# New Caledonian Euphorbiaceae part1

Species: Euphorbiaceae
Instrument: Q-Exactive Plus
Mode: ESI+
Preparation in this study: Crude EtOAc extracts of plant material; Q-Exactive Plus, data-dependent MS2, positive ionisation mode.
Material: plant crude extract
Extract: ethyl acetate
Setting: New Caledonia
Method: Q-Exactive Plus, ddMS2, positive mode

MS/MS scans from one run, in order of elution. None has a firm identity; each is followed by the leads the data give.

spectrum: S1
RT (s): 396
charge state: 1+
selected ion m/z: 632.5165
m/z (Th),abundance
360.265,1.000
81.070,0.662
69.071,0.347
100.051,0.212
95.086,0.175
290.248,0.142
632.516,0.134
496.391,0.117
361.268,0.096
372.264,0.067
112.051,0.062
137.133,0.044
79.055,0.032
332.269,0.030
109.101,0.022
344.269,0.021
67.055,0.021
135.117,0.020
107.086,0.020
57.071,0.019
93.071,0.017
Low-mass fragments fit 112.051 C4H6N3O+, 100.051 C3H6N3O+, 95.086 C7H11+, 81.070 C6H9+, 69.071 C5H9+. No confident formula. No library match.

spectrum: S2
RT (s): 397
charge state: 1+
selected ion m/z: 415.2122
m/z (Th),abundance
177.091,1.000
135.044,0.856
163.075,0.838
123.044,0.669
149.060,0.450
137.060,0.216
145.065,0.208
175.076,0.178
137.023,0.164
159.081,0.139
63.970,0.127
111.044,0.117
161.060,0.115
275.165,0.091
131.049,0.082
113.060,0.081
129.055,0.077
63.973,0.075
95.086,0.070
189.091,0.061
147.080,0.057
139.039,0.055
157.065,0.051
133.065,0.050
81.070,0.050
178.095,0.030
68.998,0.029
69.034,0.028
Low-mass fragments fit 139.039 C7H7O3+, 129.055 C6H9O3+, 123.044 C7H7O2+, 113.060 C6H9O2+, 111.044 C6H7O2+, 95.086 C7H11+. No confident formula. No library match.

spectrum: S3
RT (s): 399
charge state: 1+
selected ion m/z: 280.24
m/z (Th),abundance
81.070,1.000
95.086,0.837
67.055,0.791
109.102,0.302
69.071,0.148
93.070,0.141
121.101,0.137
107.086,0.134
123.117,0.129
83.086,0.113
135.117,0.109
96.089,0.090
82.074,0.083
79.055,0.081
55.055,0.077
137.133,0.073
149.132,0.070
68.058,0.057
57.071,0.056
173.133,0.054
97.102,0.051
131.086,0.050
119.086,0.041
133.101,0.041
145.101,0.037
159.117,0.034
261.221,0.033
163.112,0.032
Low-mass fragments fit 149.132 C11H17+, 137.133 C10H17+, 109.102 C8H13+, 107.086 C8H11+, 97.102 C7H13+, 95.086 C7H11+, 93.070 C7H9+, 83.086 C6H11+, 81.070 C6H9+, 79.055 C6H7+, 69.071 C5H9+, 67.055 C5H7+. No confident formula. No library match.

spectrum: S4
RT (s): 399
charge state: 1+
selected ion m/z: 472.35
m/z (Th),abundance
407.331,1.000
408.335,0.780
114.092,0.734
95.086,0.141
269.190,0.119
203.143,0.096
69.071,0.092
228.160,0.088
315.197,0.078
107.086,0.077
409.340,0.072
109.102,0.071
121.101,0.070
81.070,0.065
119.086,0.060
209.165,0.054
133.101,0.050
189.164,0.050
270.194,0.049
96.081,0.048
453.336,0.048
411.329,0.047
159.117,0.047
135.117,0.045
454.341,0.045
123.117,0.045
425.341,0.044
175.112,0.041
Ion formula C30H47O4+; adduct and structure open. The selected precursor is its M+1 isotope peak.

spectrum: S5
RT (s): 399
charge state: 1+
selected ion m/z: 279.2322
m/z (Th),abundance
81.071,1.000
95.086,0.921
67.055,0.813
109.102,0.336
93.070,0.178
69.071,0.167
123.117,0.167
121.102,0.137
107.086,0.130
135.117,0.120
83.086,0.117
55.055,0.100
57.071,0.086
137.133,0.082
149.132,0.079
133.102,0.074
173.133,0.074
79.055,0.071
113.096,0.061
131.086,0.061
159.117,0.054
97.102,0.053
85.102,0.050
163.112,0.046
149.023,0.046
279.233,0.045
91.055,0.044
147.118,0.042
Low-mass fragments fit 149.132 C11H17+, 137.133 C10H17+, 113.096 C7H13O+, 109.102 C8H13+, 107.086 C8H11+, 97.102 C7H13+, 95.086 C7H11+, 93.070 C7H9+, 81.071 C6H9+, 79.055 C6H7+. No confident formula. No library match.

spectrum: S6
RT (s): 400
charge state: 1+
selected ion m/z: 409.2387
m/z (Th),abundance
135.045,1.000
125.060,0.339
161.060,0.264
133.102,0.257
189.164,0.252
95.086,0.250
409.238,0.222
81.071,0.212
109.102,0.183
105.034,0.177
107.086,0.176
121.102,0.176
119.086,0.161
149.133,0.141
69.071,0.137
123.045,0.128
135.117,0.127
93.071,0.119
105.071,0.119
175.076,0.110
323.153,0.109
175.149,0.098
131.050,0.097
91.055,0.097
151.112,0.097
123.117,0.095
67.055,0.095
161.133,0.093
Low-mass fragments fit 161.133 C12H17+, 151.112 C10H15O+, 149.133 C11H17+, 125.060 C7H9O2+, 123.045 C7H7O2+, 119.086 C9H11+, 109.102 C8H13+, 107.086 C8H11+, 105.071 C8H9+, 95.086 C7H11+, 91.055 C7H7+. No confident formula. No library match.

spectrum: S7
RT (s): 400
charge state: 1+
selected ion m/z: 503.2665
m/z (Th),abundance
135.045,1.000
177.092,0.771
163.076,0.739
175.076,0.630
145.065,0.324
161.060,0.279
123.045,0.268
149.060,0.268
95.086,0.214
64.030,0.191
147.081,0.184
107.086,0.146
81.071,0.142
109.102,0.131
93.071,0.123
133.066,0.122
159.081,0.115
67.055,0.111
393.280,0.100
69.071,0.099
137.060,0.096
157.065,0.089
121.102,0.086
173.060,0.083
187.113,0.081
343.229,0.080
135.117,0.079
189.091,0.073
Low-mass fragments fit 137.060 C8H9O2+, 123.045 C7H7O2+, 107.086 C8H11+, 95.086 C7H11+, 93.071 C7H9+. No confident formula. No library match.

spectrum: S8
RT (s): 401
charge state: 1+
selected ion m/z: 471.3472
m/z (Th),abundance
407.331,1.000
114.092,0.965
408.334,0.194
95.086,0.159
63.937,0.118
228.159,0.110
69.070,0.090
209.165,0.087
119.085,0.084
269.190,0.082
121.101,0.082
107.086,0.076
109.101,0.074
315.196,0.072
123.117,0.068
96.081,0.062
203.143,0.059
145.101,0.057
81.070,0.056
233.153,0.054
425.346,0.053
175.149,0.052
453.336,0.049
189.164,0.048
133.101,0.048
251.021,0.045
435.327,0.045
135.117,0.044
Low-mass fragments fit 145.101 C11H13+, 119.085 C9H11+, 114.092 C6H12NO+, 109.101 C8H13+, 107.086 C8H11+, 96.081 C6H10N+, 95.086 C7H11+, 81.070 C6H9+, 69.070 C5H9+. No confident formula. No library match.

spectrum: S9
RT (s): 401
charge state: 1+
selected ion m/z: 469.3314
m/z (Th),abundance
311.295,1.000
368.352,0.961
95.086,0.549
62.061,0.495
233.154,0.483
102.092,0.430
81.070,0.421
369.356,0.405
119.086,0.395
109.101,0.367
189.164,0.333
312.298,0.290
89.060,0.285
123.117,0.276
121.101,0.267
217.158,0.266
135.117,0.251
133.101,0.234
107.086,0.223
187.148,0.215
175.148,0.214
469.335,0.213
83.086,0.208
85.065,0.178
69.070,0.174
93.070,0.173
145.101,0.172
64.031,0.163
Low-mass fragments fit 145.101 C11H13+, 119.086 C9H11+, 109.101 C8H13+, 107.086 C8H11+, 102.092 C5H12NO+, 95.086 C7H11+, 93.070 C7H9+, 89.060 C4H9O2+, 85.065 C5H9O+, 83.086 C6H11+, 81.070 C6H9+, 69.070 C5H9+, 62.061 C2H8NO+. Possible markers: 89.060 (polyethylene glycol unit). No confident formula. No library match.

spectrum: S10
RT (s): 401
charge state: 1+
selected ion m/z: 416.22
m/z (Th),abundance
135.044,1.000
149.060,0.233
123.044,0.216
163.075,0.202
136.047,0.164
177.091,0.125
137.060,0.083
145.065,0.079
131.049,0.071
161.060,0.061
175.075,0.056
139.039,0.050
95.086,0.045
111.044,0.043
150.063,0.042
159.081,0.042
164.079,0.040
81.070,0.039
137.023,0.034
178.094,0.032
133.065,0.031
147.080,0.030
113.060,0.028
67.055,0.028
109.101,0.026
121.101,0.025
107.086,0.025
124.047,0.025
Low-mass fragments fit 139.039 C7H7O3+, 123.044 C7H7O2+. No confident formula. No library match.

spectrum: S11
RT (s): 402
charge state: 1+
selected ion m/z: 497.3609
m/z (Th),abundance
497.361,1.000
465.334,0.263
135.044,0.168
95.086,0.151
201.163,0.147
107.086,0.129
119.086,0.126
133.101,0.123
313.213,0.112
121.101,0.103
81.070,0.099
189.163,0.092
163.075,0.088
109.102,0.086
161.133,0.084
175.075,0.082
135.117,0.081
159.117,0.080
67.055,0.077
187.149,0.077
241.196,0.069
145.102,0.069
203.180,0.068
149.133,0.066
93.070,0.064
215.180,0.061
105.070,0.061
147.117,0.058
Low-mass fragments fit 161.133 C12H17+, 159.117 C12H15+, 149.133 C11H17+, 145.102 C11H13+, 119.086 C9H11+, 109.102 C8H13+, 107.086 C8H11+, 105.070 C8H9+, 95.086 C7H11+, 93.070 C7H9+, 81.070 C6H9+, 67.055 C5H7+. No confident formula. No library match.

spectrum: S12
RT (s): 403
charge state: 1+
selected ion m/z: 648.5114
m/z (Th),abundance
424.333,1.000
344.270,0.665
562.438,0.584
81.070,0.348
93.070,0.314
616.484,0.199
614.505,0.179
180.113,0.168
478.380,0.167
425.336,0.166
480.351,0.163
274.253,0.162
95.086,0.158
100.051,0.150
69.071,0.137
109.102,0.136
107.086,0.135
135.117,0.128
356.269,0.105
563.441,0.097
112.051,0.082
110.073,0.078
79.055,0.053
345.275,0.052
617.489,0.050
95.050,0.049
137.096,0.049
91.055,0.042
Low-mass fragments fit 112.051 C4H6N3O+, 109.102 C8H13+, 107.086 C8H11+, 100.051 C3H6N3O+, 95.086 C7H11+, 93.070 C7H9+, 81.070 C6H9+, 79.055 C6H7+. No confident formula. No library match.

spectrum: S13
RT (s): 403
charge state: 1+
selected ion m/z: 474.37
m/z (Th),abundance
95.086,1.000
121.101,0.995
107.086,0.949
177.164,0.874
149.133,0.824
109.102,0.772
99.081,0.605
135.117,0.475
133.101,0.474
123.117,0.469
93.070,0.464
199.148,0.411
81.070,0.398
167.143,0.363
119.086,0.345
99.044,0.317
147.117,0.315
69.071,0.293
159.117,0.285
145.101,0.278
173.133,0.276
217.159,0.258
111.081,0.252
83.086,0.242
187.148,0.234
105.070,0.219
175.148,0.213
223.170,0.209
Low-mass fragments fit 173.133 C13H17+, 167.143 C11H19O+, 159.117 C12H15+, 149.133 C11H17+, 145.101 C11H13+, 119.086 C9H11+, 111.081 C7H11O+, 109.102 C8H13+, 107.086 C8H11+, 105.070 C8H9+, 99.081 C6H11O+, 99.044 C5H7O2+, 95.086 C7H11+, 93.070 C7H9+, 83.086 C6H11+, 81.070 C6H9+, 69.071 C5H9+. No confident formula. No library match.

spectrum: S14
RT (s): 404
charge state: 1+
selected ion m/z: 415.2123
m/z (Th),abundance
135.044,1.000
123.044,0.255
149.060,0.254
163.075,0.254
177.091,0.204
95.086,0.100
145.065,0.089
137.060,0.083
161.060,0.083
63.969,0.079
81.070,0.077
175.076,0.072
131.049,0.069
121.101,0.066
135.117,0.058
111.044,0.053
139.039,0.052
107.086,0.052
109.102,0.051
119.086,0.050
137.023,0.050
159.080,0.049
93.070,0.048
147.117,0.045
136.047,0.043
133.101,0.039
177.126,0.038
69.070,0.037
Low-mass fragments fit 139.039 C7H7O3+, 123.044 C7H7O2+, 119.086 C9H11+, 111.044 C6H7O2+, 109.102 C8H13+, 107.086 C8H11+, 95.086 C7H11+, 81.070 C6H9+. No confident formula. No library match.

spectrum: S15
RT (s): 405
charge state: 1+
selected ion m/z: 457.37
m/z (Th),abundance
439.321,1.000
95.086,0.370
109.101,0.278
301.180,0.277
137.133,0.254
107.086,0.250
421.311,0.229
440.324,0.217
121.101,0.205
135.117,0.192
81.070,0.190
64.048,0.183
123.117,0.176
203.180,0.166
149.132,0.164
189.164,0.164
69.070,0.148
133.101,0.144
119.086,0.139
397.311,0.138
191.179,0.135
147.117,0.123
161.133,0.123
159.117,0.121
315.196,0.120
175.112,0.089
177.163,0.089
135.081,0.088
Low-mass fragments fit 161.133 C12H17+, 159.117 C12H15+, 149.132 C11H17+, 137.133 C10H17+, 135.081 C9H11O+, 119.086 C9H11+, 109.101 C8H13+, 107.086 C8H11+, 95.086 C7H11+, 81.070 C6H9+, 69.070 C5H9+. No confident formula. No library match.
